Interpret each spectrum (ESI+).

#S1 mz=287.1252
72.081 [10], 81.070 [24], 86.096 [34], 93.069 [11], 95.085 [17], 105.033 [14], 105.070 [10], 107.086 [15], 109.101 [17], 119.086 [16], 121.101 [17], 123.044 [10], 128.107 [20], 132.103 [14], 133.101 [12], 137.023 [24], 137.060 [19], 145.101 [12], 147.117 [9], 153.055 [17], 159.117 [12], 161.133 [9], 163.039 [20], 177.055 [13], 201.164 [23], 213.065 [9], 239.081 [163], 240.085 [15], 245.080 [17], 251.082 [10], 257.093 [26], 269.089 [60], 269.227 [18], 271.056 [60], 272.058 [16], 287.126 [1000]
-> By mass alone: 161.133 C12H17+, 159.117 C12H15+, 153.055 C8H9O3+, 147.117 C11H15+, 145.101 C11H13+, 137.023 C7H5O3+, 133.101 C10H13+, 128.107 C7H14NO+, 123.044 C7H7O2+, 121.101 C9H13+, 119.086 C9H11+, 109.101 C8H13+, 107.086 C8H11+, 105.070 C8H9+, 95.085 C7H11+, 93.069 C7H9+, 86.096 C5H12N+, 81.070 C6H9+, 72.081 C4H10N+. Commonly read as 86.096 (leucine or isoleucine immonium), though other structures fit. It comes off at 3.4 min. CE 30.

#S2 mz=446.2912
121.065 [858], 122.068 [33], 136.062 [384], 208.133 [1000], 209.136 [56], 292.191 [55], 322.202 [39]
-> By mass alone: 136.062 C5H6N5+, 121.065 C8H9O+. Commonly read as 136.062 (protonated adenine), though other structures fit. It comes off at 3.4 min. CE 30.

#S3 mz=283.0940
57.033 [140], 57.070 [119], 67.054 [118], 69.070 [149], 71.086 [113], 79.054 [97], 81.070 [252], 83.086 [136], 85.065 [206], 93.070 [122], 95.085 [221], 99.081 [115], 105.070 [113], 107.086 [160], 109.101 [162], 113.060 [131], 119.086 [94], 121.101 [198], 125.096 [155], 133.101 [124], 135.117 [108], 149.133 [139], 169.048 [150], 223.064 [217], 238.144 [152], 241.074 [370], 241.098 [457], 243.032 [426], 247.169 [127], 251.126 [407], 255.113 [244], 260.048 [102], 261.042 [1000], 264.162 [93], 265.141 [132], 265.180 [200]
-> By mass alone: 133.101 C10H13+, 125.096 C8H13O+, 121.101 C9H13+, 119.086 C9H11+, 113.060 C6H9O2+, 109.101 C8H13+, 107.086 C8H11+, 105.070 C8H9+, 99.081 C6H11O+, 95.085 C7H11+, 93.070 C7H9+, 85.065 C5H9O+, 83.086 C6H11+, 81.070 C6H9+, 79.054 C6H7+, 71.086 C5H11+, 69.070 C5H9+, 67.054 C5H7+, 57.070 C4H9+, 57.033 C3H5O+. It comes off at 3.3 min. CE 30.

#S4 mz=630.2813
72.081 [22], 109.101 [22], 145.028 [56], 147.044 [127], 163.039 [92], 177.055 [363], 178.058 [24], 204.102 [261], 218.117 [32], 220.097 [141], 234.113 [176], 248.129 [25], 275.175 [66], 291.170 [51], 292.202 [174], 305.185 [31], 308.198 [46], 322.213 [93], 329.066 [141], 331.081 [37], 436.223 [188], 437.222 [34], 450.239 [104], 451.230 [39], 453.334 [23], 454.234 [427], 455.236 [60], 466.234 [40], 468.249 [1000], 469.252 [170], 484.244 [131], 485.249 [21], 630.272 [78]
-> Tentatively COc1cc(C=CC(=O)NCCCN(CCCCNC(=O)C=Cc2ccc(O)cc2)C(=O)C=Cc2ccc(O)c(O)c2)ccc1O or a related isomer (C35H39N3O8, [M+H]+). Confidence 0.52. It comes off at 3.3 min. CE 30.
Peak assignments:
  145.028 C9H5O2+
  147.044 C9H7O2+
  163.039 C9H7O3+
  177.055 C10H9O3+
  204.102 C12H14NO2+
  220.097 C12H14NO3+
  234.113 C13H16NO3+
  275.175 C16H23N2O2+
  291.170 C16H23N2O3+
  292.202 C16H26N3O2+
  308.198 C16H26N3O3+
  322.213 C17H28N3O3+
  329.066 C17H13O7+
  436.223 C25H30N3O4+
  450.239 C26H32N3O4+
  454.234 C25H32N3O5+
  466.234 C26H32N3O5+
  468.249 C26H34N3O5+
  484.244 C26H34N3O6+
Ranked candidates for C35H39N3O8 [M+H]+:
  COc1cc(C=CC(=O)NCCCCN(CCCNC(=O)C=Cc2ccc(O)cc2)C(=O)C=Cc2ccc(O)c(O)c2)ccc1O (30%)
  COc1cc(C=CC(=O)NCCCN(CCCCNC(=O)C=Cc2ccc(O)cc2)C(=O)C=Cc2ccc(O)c(O)c2)ccc1O (23%)
  other (47%)

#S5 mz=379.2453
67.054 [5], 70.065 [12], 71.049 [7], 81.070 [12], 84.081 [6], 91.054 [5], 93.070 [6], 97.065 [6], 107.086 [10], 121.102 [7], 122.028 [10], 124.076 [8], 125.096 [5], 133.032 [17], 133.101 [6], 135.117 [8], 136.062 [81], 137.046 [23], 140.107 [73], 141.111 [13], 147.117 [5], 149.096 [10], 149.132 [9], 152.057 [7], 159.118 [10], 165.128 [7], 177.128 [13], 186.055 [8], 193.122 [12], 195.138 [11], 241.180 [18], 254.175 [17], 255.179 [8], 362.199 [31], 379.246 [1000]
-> By mass alone: 165.128 C11H17O+, 149.132 C11H17+, 149.096 C10H13O+, 147.117 C11H15+, 140.107 C8H14NO+, 137.046 C5H5N4O+, 136.062 C5H6N5+, 135.117 C10H15+, 133.101 C10H13+, 125.096 C8H13O+, 124.076 C7H10NO+, 121.102 C9H13+, 107.086 C8H11+, 97.065 C6H9O+, 93.070 C7H9+, 91.054 C7H7+, 84.081 C5H10N+, 81.070 C6H9+, 71.049 C4H7O+, 70.065 C4H8N+, 67.054 C5H7+. Commonly read as 136.062 (protonated adenine), though other structures fit. It comes off at 3.4 min. CE 30.

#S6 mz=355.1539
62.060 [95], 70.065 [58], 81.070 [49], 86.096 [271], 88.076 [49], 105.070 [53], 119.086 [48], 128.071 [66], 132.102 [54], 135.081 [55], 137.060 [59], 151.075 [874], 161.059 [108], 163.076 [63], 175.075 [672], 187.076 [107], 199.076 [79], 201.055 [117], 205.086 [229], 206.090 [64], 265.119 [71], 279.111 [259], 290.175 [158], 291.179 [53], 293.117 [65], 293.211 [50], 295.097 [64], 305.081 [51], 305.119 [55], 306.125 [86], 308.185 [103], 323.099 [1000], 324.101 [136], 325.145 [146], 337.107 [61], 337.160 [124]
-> By mass alone: 151.075 C9H11O2+, 137.060 C8H9O2+, 135.081 C9H11O+, 132.102 C6H14NO2+, 105.070 C8H9+, 86.096 C5H12N+, 70.065 C4H8N+, 62.060 C2H8NO+. Commonly read as 86.096 (leucine or isoleucine immonium), though other structures fit. The spectrum may be mixed. It comes off at 3.3 min. CE 30.

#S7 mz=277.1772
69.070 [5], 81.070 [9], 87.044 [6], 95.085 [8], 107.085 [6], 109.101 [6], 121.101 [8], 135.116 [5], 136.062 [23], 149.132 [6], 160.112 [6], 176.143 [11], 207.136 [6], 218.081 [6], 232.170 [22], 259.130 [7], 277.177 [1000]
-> Tentative composition C15H26NaO3+. This scan alone may not settle the call. It comes off at 3.4 min. CE 30.

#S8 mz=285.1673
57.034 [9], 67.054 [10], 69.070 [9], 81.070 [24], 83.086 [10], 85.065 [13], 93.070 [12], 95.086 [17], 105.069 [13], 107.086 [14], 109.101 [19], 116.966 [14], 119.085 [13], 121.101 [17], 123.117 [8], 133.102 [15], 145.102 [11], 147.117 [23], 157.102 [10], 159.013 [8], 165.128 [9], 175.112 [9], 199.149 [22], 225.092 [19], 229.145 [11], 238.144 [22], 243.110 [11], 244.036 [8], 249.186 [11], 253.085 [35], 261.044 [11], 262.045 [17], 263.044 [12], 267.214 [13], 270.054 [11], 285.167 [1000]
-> By mass alone: 157.102 C12H13+, 147.117 C11H15+, 145.102 C11H13+, 133.102 C10H13+, 123.117 C9H15+, 121.101 C9H13+, 119.085 C9H11+, 109.101 C8H13+, 107.086 C8H11+, 95.086 C7H11+, 93.070 C7H9+, 85.065 C5H9O+, 83.086 C6H11+, 81.070 C6H9+, 69.070 C5H9+, 67.054 C5H7+, 57.034 C3H5O+. It comes off at 3.3 min. CE 30.

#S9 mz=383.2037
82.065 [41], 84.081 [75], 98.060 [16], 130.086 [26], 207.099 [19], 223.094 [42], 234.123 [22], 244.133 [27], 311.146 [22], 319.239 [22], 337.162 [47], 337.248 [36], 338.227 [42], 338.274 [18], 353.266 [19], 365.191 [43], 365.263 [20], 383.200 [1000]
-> Precursor loses C2H6O to 337.162. By mass alone: 130.086 C6H12NO2+, 98.060 C5H8NO+, 84.081 C5H10N+, 82.065 C5H8N+. Commonly read as 84.081 (lysine or pipecolate immonium), though other structures fit. The spectrum may be mixed. It comes off at 3.4 min. CE 30.

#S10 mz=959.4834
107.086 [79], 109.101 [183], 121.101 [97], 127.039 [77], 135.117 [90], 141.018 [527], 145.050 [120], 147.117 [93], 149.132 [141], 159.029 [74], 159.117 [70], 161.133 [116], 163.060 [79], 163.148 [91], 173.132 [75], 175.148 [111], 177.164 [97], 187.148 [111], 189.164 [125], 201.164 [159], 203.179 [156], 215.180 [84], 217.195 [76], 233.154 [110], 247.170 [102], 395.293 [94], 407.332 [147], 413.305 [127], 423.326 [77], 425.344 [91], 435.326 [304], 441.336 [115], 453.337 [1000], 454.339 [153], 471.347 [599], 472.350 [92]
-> Tentatively CC1(C)CCC2(C(=O)OC3OC(CO)C(O)C(O)C3O)CCC3(C)C(=CCC4C5(C)CC(O)C(OC6OC(C(=O)O)C(O)C(OC7OCC(O)C(O)C7O)C6O)C(C)(CO)C5CCC43C)C2C1 or a related isomer (C47H74O20, [M+H]+). Confidence 0.52. It comes off at 3.4 min. CE 30.
Peak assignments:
  107.086 C8H11+
  109.101 C8H13+
  121.101 C9H13+
  127.039 C6H7O3+
  135.117 C10H15+
  141.018 C6H5O4+
  145.050 C6H9O4+
  147.117 C11H15+
  149.132 C11H17+
  159.029 C6H7O5+
  159.117 C12H15+
  161.133 C12H17+
  163.060 C6H11O5+
  163.148 C12H19+
  173.132 C13H17+
  175.148 C13H19+
  177.164 C13H21+
  187.148 C14H19+
  189.164 C14H21+
  201.164 C15H21+
  203.179 C15H23+
  215.180 C16H23+
  217.195 C16H25+
  233.154 C15H21O2+
  247.170 C16H23O2+
  407.332 C29H43O+
  413.305 C27H41O3+
  423.326 C29H43O2+
  435.326 C30H43O2+
  441.336 C29H45O3+
  453.337 C30H45O3+
  471.347 C30H47O4+
Ranked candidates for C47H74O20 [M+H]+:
  CC1(C)CCC2(C(=O)OC3OC(CO)C(O)C(O)C3O)CCC3(C)C(=CCC4C5(C)CC(O)C(OC6OC(C(=O)O)C(O)C(OC7OCC(O)C(O)C7O)C6O)C(C)(CO)C5CCC43C)C2C1 (10%)
  other (90%)

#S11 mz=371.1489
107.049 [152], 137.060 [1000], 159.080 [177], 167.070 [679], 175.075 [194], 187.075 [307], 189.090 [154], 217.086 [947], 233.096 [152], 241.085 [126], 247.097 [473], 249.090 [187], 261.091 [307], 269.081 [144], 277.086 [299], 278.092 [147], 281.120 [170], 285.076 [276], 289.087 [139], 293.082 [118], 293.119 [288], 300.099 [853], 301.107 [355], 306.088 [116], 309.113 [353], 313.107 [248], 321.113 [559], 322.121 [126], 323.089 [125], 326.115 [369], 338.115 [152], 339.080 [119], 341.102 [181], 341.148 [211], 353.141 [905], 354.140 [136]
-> By mass alone: 137.060 C8H9O2+, 107.049 C7H7O+. It comes off at 3.3 min. CE 30.

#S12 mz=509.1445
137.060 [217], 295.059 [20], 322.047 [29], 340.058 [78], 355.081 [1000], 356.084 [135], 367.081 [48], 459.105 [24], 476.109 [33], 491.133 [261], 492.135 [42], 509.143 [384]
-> Ion C27H25O10+, likely [M+H]+ of C27H24O10; structure open. Confidence 0.86. It comes off at 3.3 min. CE 30.
Peak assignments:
  137.060 C8H9O2+
  355.081 C19H15O7+
  367.081 C20H15O7+
  491.133 C27H23O9+ (loss of H2O)
  509.143 C27H25O10+ (precursor)
Ranked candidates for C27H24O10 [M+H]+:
  COc1cc(C2c3c(cc(OC)c(O)c3OC)-c3oc4cc(O)cc(O)c4c(=O)c3C2CO)ccc1O (15%)
  other (85%)

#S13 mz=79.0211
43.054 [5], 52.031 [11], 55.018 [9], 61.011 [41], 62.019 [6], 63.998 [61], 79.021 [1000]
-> Likely Dimethyl sulfoxide, C[S+](C)[O-] (C2H6OS, [M+H]+). Confidence 0.84. It comes off at 3.3 min. CE 30.
Peak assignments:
  61.011 C2H5S+ (loss of H2O)
  79.021 C2H7OS+ (precursor)
Ranked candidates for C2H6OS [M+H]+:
  Dimethyl sulfoxide, C[S+](C)[O-] (84%)
  2-Mercaptoethanol, OCCS (9%)
  other (7%)

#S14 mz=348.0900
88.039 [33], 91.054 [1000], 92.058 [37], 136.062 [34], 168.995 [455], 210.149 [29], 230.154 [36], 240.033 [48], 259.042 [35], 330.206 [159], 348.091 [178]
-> Ranked ion formulas (unconfirmed): C17H18NO5S+ 0.76. Top candidate: [M+H]+ of C17H17NO5S. Under C17H18NO5S+: peaks explained: 240.033 C10H10NO4S+, 168.995 C7H5O3S+, 91.054 C7H7+. It comes off at 3.3 min. CE 30.

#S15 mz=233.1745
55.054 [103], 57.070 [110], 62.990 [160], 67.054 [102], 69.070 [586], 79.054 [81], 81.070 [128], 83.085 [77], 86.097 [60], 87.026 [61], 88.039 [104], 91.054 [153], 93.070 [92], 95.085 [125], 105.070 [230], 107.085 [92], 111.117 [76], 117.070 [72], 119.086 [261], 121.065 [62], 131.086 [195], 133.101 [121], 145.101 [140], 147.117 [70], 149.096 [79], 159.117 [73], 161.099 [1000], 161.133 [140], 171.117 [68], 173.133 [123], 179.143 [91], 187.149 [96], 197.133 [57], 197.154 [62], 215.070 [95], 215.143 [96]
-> The ion is C12H25O4+. Another ion of the same compound would help confirm this. Confidence 0.98. It comes off at 3.3 min. CE 30.
Peak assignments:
  55.054 C4H7+
  57.070 C4H9+
  67.054 C5H7+
  69.070 C5H9+
  79.054 C6H7+
  81.070 C6H9+
  83.085 C6H11+
  91.054 C7H7+
  93.070 C7H9+
  95.085 C7H11+
  105.070 C8H9+
  107.085 C8H11+
  111.117 C8H15+
  117.070 C9H9+
  119.086 C9H11+
  121.065 C8H9O+
  131.086 C10H11+
  133.101 C10H13+
  145.101 C11H13+ (loss of CH12O4)
  147.117 C11H15+ (loss of CH10O4)
  149.096 C10H13O+ (loss of C2H12O3)
  161.133 C12H17+ (loss of H8O4)
  179.143 C12H19O+ (loss of 3 H2O)
  197.154 C12H21O2+ (loss of 2 H2O)

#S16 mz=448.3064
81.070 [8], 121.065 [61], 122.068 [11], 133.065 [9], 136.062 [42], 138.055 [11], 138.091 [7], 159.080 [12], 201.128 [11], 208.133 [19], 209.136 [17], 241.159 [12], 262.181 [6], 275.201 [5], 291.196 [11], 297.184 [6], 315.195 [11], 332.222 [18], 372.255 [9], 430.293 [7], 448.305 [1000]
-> By mass alone: 138.091 C8H12NO+, 138.055 C7H8NO2+, 136.062 C5H6N5+, 121.065 C8H9O+, 81.070 C6H9+. Commonly read as 136.062 (protonated adenine), though other structures fit. It comes off at 3.3 min. CE 30.

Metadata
Species: Medicago sativa (alfalfa silage)
MS platform: Thermo Orbitrap Exploris 120
Treatment: no inoculation (water spray control)
Material: alfalfa silage
Method: positive mode
Run details: sample source: CK Silage; factor: No inoculation; chromatography: Reversed phase; Phenomenex Kinetex HILIC (50 x 2.1 mm, 2.6 μm)
Dataset: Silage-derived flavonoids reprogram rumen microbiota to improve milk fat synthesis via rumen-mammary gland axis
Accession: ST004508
